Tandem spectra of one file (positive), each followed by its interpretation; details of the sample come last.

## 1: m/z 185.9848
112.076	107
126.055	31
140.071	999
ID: Reads as iron adduct ion (FeC5H8NO3+). A better scan would help confirm this. Estimated probability 0.89. Retention 6.7 min.

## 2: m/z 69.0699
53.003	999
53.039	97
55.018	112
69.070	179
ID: Best ion formula, uncertain: C5H9+. Retention 6.7 min.

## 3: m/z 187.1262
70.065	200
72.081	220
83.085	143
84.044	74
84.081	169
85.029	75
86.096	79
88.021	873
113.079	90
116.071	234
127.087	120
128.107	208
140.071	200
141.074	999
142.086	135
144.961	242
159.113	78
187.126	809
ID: Composition C9H19N2S+; not identified further. A better scan would help confirm this. Retention 6.7 min.

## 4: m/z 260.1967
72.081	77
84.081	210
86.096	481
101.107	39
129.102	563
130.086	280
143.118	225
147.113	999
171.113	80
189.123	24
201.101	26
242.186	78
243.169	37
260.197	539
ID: Ion C12H26N3O3+, likely [M+H]+ of C12H25N3O3; structure open. Likely class: Carboxylic acids and derivatives. Estimated probability 0.99. Retention 6.7 min.
Peak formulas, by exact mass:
- 72.081: C4H10N+
- 84.081: C5H10N+
- 86.096: C5H12N+
- 129.102: C6H13N2O+
- 130.086: C6H12NO2+
- 143.118: C7H15N2O+
- 147.113: C6H15N2O2+
- 171.113: C8H15N2O2+ loss of C4H11NO
- 242.186: C12H24N3O2+ loss of H2O
- 260.197: C12H26N3O3+ precursor
Candidates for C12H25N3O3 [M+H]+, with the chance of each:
- isoleucyl-lysine, CCC(C)C(N)C(=O)NC(CCCCN)C(=O)O, p=20%
- leucyllysine, CC(C)CC(N)C(=O)NC(CCCCN)C(=O)O, p=12%
- something else, p=68%

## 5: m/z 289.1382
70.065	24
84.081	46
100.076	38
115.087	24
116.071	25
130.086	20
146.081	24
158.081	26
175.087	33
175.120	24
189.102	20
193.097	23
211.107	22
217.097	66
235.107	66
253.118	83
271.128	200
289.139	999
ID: Ion C12H21N2O6+, likely [M+H]+ of C12H20N2O6; structure open. Likely class: Diazines. Estimated probability 0.87. Retention 6.8 min.
Peak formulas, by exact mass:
- 70.065: C4H8N+
- 84.081: C5H10N+
- 100.076: C5H10NO+
- 115.087: C5H11N2O+
- 116.071: C5H10NO2+
- 130.086: C6H12NO2+
- 146.081: C6H12NO3+
- 158.081: C7H12NO3+
- 175.087: C10H11N2O+
- 189.102: C11H13N2O+
- 193.097: C10H13N2O2+ loss of C2H8O4
- 211.107: C10H15N2O3+ loss of C2H6O3
- 217.097: C12H13N2O2+ loss of H8O4
- 235.107: C12H15N2O3+ loss of 3 H2O
- 253.118: C12H17N2O4+ loss of 2 H2O
- 271.128: C12H19N2O5+ loss of H2O
- 289.139: C12H21N2O6+ precursor
Candidates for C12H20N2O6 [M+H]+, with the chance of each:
- 4-[6-(2,3,4-trihydroxybutyl)pyrazin-2-yl]butane-1,2,3-triol, OCC(O)C(O)Cc1cncc(CC(O)C(O)CO)n1, p=8%
- 4-[5-(2,3,4-trihydroxybutyl)pyrazin-2-yl]butane-1,2,3-triol, OCC(O)C(O)Cc1cnc(CC(O)C(O)CO)cn1 (in silico), p=6%
- 1-[5-(3,4-dihydroxybutyl)pyrazin-2-yl]butane-1,2,3,4-tetrol, OCC(O)CCc1cnc(C(O)C(O)C(O)CO)cn1, p=5%
- something else, p=81%

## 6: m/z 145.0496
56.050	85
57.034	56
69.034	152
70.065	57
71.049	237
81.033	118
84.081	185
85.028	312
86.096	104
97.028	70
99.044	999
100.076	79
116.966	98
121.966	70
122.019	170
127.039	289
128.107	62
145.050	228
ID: Losses from the precursor: H2O to 127.039, CH2O2 to 99.044, C2H4O2 to 85.028, C2H2O3 to 71.049. Fragments with one fitting formula: 127.039 C6H7O3+, 99.044 C5H7O2+, 97.028 C5H5O2+, 85.028 C4H5O2+, 81.033 C5H5O+, 71.049 C4H7O+, 69.034 C4H5O+, 57.034 C3H5O+. Retention 6.8 min.

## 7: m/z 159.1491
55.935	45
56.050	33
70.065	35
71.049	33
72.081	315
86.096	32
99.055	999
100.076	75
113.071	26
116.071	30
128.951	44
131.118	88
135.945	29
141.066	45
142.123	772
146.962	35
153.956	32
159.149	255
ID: Ion C8H19N2O+, likely [M+H]+ of C8H18N2O; structure open. Estimated probability 0.84. Retention 6.8 min.
Peak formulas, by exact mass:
- 72.081: C4H10N+ loss of C4H9NO
- 100.076: C5H10NO+ loss of C3H9N
- 131.118: C6H15N2O+ loss of C2H4
- 142.123: C8H16NO+ loss of NH3
- 159.149: C8H19N2O+ precursor
Candidates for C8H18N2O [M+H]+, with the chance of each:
- N-isobutyrylputrescine, CC(C)C(=O)NCCCCN, p=21%
- 4-morpholin-4-ylbutan-1-amine, NCCCCN1CCOCC1, p=12%
- something else, p=67%

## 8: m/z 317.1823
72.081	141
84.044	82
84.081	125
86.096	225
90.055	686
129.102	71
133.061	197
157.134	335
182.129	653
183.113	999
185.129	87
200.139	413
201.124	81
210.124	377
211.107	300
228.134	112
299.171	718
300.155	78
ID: Tentatively Gln-Val-Ala, CC(NC(=O)C(NC(=O)C(N)CCC(N)=O)C(C)C)C(=O)O or a related isomer (C13H24N4O5, [M+H]+). Estimated probability 0.51. Retention 6.8 min.
Peak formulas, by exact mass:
- 72.081: C4H10N+
- 84.044: C4H6NO+
- 84.081: C5H10N+
- 86.096: C5H12N+
- 90.055: C3H8NO2+
- 129.102: C6H13N2O+
- 133.061: C4H9N2O3+
- 157.134: C8H17N2O+
- 182.129: C9H16N3O+
- 183.113: C9H15N2O2+
- 185.129: C9H17N2O2+
- 200.139: C9H18N3O2+
- 201.124: C9H17N2O3+
- 210.124: C10H16N3O2+
- 211.107: C10H15N2O3+
- 228.134: C10H18N3O3+ loss of C3H7NO2
- 299.171: C13H23N4O4+ loss of H2O
- 300.155: C13H22N3O5+ loss of NH3
Candidates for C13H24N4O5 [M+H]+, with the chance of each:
- Gln-Val-Ala, CC(NC(=O)C(NC(=O)C(N)CCC(N)=O)C(C)C)C(=O)O, p=36%
- something else, p=64%

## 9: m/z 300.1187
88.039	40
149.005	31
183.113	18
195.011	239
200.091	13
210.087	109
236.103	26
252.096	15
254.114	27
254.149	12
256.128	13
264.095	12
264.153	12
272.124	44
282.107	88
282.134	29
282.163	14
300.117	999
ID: Losses from the precursor: CO to 272.124, CH2O2 to 254.114, CH2O2 + H2O to 236.103. Fragments with one fitting formula: 88.039 C3H6NO2+. Retention 6.8 min.

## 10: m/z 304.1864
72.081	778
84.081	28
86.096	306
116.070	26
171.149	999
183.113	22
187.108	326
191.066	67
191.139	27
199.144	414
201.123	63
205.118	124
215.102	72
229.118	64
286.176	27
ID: Tentatively Val-Val-Ser, CC(C)C(N)C(=O)NC(C(=O)NC(CO)C(=O)O)C(C)C or a related isomer (C13H25N3O5, [M+H]+). Likely class: Polypeptides. Estimated probability 0.68. Retention 6.8 min.
Peak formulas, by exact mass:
- 72.081: C4H10N+
- 86.096: C5H12N+
- 171.149: C9H19N2O+
- 187.108: C8H15N2O3+
- 191.066: C6H11N2O5+
- 199.144: C10H19N2O2+
- 201.123: C9H17N2O3+
- 205.118: C8H17N2O4+ loss of C5H9NO
- 215.102: C9H15N2O4+ loss of C4H11NO
- 229.118: C10H17N2O4+ loss of C3H9NO
Candidates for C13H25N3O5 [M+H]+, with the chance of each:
- Val-Val-Ser, CC(C)C(N)C(=O)NC(C(=O)NC(CO)C(=O)O)C(C)C, p=68%
- something else, p=32%

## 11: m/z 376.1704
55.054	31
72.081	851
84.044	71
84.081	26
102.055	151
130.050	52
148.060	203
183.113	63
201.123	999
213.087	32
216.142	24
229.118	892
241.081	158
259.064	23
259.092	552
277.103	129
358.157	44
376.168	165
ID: Tentatively Val-Glu-Glu, CC(C)C(N)C(=O)NC(CCC(=O)O)C(=O)NC(CCC(=O)O)C(=O)O or a related isomer (C15H25N3O8, [M+H]+). Estimated probability 0.52. Retention 6.8 min.
Peak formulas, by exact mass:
- 72.081: C4H10N+
- 84.044: C4H6NO+
- 102.055: C4H8NO2+
- 130.050: C5H8NO3+
- 148.060: C5H10NO4+
- 183.113: C9H15N2O2+
- 201.123: C9H17N2O3+
- 229.118: C10H17N2O4+
- 241.081: C10H13N2O5+
- 259.092: C10H15N2O6+
- 277.103: C10H17N2O7+ loss of C5H9NO
- 376.168: C15H26N3O8+ precursor
Candidates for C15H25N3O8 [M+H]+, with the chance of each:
- Val-Glu-Glu, CC(C)C(N)C(=O)NC(CCC(=O)O)C(=O)NC(CCC(=O)O)C(=O)O, p=36%
- something else, p=64%

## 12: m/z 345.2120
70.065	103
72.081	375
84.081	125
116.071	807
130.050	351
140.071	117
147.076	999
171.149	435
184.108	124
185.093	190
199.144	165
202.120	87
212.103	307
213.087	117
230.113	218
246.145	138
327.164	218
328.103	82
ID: Best ion formula, uncertain: C15H29N4O5+. A better scan would help confirm this. Estimated probability 0.73. Retention 6.8 min.
Peak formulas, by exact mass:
- 70.065: C4H8N+
- 72.081: C4H10N+
- 84.081: C5H10N+
- 116.071: C5H10NO2+
- 130.050: C5H8NO3+
- 140.071: C7H10NO2+
- 147.076: C5H11N2O3+
- 171.149: C9H19N2O+
- 184.108: C8H14N3O2+
- 185.093: C8H13N2O3+
- 199.144: C10H19N2O2+
- 212.103: C9H14N3O3+
- 213.087: C9H13N2O4+
- 230.113: C9H16N3O4+
- 246.145: C10H20N3O4+ loss of C5H9NO
Candidates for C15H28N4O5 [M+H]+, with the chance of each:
- Val-Leu-Asn, CC(C)CC(NC(=O)C(N)C(C)C)C(=O)NC(CC(N)=O)C(=O)O, p=13%
- Val-Ile-Asn, CCC(C)C(NC(=O)C(N)C(C)C)C(=O)NC(CC(N)=O)C(=O)O, p=5%
- something else, p=82%

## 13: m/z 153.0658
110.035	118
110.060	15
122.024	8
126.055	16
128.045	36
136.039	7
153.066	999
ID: Composition C7H9N2O2+; not identified further. Retention 6.8 min.

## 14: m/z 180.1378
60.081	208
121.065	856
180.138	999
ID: Likely Candicine, C[N+](C)(C)CCc1ccc(O)cc1 (C11H18NO, [M]+). Estimated probability 0.88. Retention 6.9 min.
Peak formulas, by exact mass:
- 60.081: C3H10N+ protonated trimethylamine
- 121.065: C8H9O+ (piece *CCc1ccc(O)cc1)
- 180.138: C11H18NO+ precursor
Candidates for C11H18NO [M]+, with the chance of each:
- Candicine, C[N+](C)(C)CCc1ccc(O)cc1, p=88%
- something else, p=12%

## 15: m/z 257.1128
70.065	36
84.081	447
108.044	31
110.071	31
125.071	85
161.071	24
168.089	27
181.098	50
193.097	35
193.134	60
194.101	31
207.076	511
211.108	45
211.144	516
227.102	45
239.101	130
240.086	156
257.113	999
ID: Ion C11H17N2O5+, likely [M+H]+ of C11H16N2O5; structure open. Estimated probability 0.78. Retention 6.9 min.
Peak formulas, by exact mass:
- 70.065: C4H8N+
- 84.081: C5H10N+
- 108.044: C6H6NO+
- 125.071: C6H9N2O+
- 161.071: C9H9N2O+ loss of C2H8O4
- 181.098: C9H13N2O2+ loss of C2H4O3
- 193.097: C10H13N2O2+ loss of CH2O2 + H2O
- 207.076: C10H11N2O3+ loss of CH6O2
- 211.108: C10H15N2O3+ loss of CH2O2
- 227.102: C10H15N2O4+ loss of CH2O
- 240.086: C11H14NO5+ loss of NH3
- 257.113: C11H17N2O5+ precursor
Candidates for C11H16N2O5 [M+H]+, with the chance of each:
- 1-(beta-Ribofuranosyl)-1,4-dihydronicotinamide, NC(=O)C1=CN(C2OC(CO)C(O)C2O)C=CC1, p=20%
- COC1CCN(C(=O)C2CC(C(=O)O)=NO2)CC1, p=7%
- COc1cc([N+](=O)[O-])c(OC)cc1C(O)C(C)N (in silico), p=4%
- something else, p=69%

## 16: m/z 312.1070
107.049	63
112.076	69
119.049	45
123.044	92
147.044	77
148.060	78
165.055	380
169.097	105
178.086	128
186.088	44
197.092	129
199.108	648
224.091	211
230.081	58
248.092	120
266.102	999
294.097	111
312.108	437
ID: [M+H]+ of C14H17NO7; probably O=C(O)CCC(NC(Cc1ccc(O)cc1)C(=O)O)C(=O)O or a near isomer. Likely class: Carboxylic acids and derivatives. Estimated probability 0.77. Retention 6.9 min.
Peak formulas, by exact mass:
- 107.049: C7H7O+
- 112.076: C6H10NO+
- 119.049: C8H7O+
- 123.044: C7H7O2+
- 147.044: C9H7O2+
- 148.060: C5H10NO4+
- 165.055: C9H9O3+
- 178.086: C10H12NO2+
- 224.091: C11H14NO4+ loss of C3H4O3
- 230.081: C13H12NO3+ loss of CH6O4
- 248.092: C13H14NO4+ loss of CH2O2 + H2O
- 266.102: C13H16NO5+ loss of CH2O2
- 294.097: C14H16NO6+ loss of H2O
- 312.108: C14H18NO7+ precursor
Candidates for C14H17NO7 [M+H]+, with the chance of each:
- O=C(O)CCC(NC(Cc1ccc(O)cc1)C(=O)O)C(=O)O, p=15%
- something else, p=85%

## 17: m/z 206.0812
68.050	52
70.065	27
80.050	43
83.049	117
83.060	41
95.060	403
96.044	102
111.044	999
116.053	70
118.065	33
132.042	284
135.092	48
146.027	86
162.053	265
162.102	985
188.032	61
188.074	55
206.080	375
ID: Best ion formula, uncertain: C11H12NO3+. Another ion of the same compound would help confirm this. Retention 6.9 min.

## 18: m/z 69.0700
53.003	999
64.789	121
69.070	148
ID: Best ion formula, uncertain: C5H9+. A better scan would help confirm this. Retention 6.9 min.

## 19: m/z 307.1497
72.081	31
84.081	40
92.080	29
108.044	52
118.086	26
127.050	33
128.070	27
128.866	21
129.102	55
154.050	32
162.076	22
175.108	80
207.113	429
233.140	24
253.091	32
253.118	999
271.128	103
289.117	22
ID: Losses from the precursor: 2 H2O to 271.128, 3 H2O to 253.118. Candidate ion formulas, none certain: C12H23N2O7+ (78% of fragment height). The first would be C12H22N2O7 as [M+H]+. Under C12H23N2O7+: peaks explained: 271.128 C12H19N2O5+, 253.118 C12H17N2O4+, 207.113 C11H15N2O2+, 175.108 C7H15N2O3+, 129.102 C6H13N2O+, 108.044 C6H6NO+, 84.081 C5H10N+. Retention 6.9 min.

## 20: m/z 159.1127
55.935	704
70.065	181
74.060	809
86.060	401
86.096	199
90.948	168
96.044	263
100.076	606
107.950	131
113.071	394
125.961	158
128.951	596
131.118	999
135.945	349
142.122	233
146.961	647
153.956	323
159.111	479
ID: Best ion formula, uncertain: C7H15N2O2+. Estimated probability 0.83. Retention 6.9 min.
Peak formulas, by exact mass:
- 70.065: C4H8N+ loss of C3H7NO2
- 74.060: C3H8NO+ loss of C4H7NO
- 86.060: C4H8NO+ loss of C3H7NO
- 86.096: C5H12N+ loss of C2H3NO2
- 96.044: C5H6NO+ loss of C2H9NO
- 100.076: C5H10NO+ loss of C2H5NO
- 113.071: C5H9N2O+ loss of C2H6O
- 131.118: C6H15N2O+ loss of CO
- 159.111: C7H15N2O2+ precursor

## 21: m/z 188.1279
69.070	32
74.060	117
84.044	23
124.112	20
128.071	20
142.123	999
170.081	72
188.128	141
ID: [M+H]+ of C9H17NO3; probably 4-methyl-2-(2-oxopropylamino)pentanoic acid, CC(=O)CNC(CC(C)C)C(=O)O or a near isomer. Likely class: Carboxylic acids and derivatives. Estimated probability 0.73. Retention 6.9 min.
Peak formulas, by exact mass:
- 74.060: C3H8NO+
- 142.123: C8H16NO+ loss of CH2O2
- 188.128: C9H18NO3+ precursor
Candidates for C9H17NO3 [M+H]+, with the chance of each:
- 4-methyl-2-(2-oxopropylamino)pentanoic acid, CC(=O)CNC(CC(C)C)C(=O)O, p=73%
- CC(C)CC(NC(C)C=O)C(=O)O, p=6%
- something else, p=21%

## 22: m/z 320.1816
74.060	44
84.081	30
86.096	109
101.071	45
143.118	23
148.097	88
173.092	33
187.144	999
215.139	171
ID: Ion C13H26N3O6+, likely [M+H]+ of C13H25N3O6; structure open. Likely class: Polypeptides. Estimated probability 0.97. Retention 6.9 min.
Peak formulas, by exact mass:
- 74.060: C3H8NO+
- 86.096: C5H12N+
- 101.071: C4H9N2O+
- 148.097: C6H14NO3+
- 187.144: C9H19N2O2+
- 215.139: C10H19N2O3+
Candidates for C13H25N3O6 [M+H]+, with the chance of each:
- Thr-Leu-Ser, CC(C)CC(NC(=O)C(N)C(C)O)C(=O)NC(CO)C(=O)O, p=6%
- Thr-Ile-Ser, CCC(C)C(NC(=O)C(N)C(C)O)C(=O)NC(CO)C(=O)O, p=4%
- something else, p=90%

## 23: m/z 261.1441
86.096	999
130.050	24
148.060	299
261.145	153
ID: [M+H]+ of C11H20N2O5; probably Leu-Glu, CC(C)CC(N)C(=O)NC(CCC(=O)O)C(=O)O or a near isomer. Estimated probability 0.88. Retention 6.9 min.
Peak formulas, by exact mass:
- 86.096: C5H12N+
- 148.060: C5H10NO4+
- 261.145: C11H21N2O5+ precursor
Candidates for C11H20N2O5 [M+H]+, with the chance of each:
- Leu-Glu, CC(C)CC(N)C(=O)NC(CCC(=O)O)C(=O)O, p=88%
- something else, p=12%

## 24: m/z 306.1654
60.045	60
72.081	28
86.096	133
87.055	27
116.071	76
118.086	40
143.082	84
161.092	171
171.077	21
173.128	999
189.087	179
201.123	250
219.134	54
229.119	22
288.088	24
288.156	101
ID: Tentatively Ser-Thr-Val, CC(C)C(NC(=O)C(NC(=O)C(N)CO)C(C)O)C(=O)O or a related isomer (C12H23N3O6, [M+H]+). Estimated probability 0.51. Retention 7.0 min.
Peak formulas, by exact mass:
- 60.045: C2H6NO+
- 86.096: C5H12N+
- 116.071: C5H10NO2+
- 118.086: C5H12NO2+
- 143.082: C6H11N2O2+
- 161.092: C6H13N2O3+
- 173.128: C8H17N2O2+
- 189.087: C7H13N2O4+
- 201.123: C9H17N2O3+
- 219.134: C9H19N2O4+ loss of C3H5NO2
- 288.156: C12H22N3O5+ loss of H2O
Candidates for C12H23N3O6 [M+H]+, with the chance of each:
- Ser-Thr-Val, CC(C)C(NC(=O)C(NC(=O)C(N)CO)C(C)O)C(=O)O, p=36%
- something else, p=64%

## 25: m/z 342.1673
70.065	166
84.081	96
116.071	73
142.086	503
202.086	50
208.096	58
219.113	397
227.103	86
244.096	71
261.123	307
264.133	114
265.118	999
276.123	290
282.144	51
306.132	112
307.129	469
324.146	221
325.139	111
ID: Fragments with one fitting formula: 142.086 C7H12NO2+, 116.071 C5H10NO2+, 84.081 C5H10N+, 70.065 C4H8N+. Possible markers: 70.065 (proline immonium). Retention 7.0 min.

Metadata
Sample origin: Homo sapiens
Sample: method: LC-MS/MS positive, data-dependent MS2 setting IE1; treatment: omnivore diet; extract: wet; material: stool
Title: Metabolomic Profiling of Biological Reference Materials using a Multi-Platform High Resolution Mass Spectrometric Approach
Keywords: Metabolomics, Biofluid
